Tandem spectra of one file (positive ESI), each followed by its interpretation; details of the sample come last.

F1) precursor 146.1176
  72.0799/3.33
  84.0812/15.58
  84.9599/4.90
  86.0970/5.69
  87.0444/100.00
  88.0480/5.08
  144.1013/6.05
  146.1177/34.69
[M]+ of C7H16NO2; best candidate, uncertain: Acetylcholine, CC(=O)OCC[N+](C)(C)C. (p = 0.57). It comes off at 0.2 min.
Candidates for C7H16NO2 [M]+, with the chance of each: Acetylcholine, CC(=O)OCC[N+](C)(C)C, p=0.57; Deoxycarnitine, C[N+](C)(C)CCCC(=O)O, p=0.09; something else, p=0.34
Annotated peaks: 84.0812 = C5H10N+; 86.0970 = C5H12N+; 87.0444 = C4H7O2+; 146.1177 = precursor

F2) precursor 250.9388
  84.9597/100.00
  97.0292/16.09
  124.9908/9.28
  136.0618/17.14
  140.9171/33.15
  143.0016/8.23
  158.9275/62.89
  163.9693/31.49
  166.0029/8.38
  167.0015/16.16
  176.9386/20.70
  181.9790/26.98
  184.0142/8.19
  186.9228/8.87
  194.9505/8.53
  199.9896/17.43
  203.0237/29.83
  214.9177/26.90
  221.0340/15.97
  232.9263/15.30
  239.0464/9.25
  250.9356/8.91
Mass differences fit 2 H2O to 214.9177, C2H2O3 to 176.9386. No formula scored well. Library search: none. It comes off at 0.2 min.

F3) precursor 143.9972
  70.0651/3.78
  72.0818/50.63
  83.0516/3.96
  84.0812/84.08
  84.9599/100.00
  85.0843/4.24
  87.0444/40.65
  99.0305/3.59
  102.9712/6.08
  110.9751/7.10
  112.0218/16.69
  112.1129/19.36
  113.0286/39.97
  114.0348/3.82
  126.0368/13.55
No formula scored well. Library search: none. It comes off at 0.2 min.

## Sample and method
Organism: Acinonyx jubatus
Acquired on: maXis
Preparation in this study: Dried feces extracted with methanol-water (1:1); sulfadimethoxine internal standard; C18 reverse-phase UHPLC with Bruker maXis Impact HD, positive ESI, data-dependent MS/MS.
Health: unhealthy
Method: C18 positive ESI maXis
Time: Day 19
Material: feces
Dataset: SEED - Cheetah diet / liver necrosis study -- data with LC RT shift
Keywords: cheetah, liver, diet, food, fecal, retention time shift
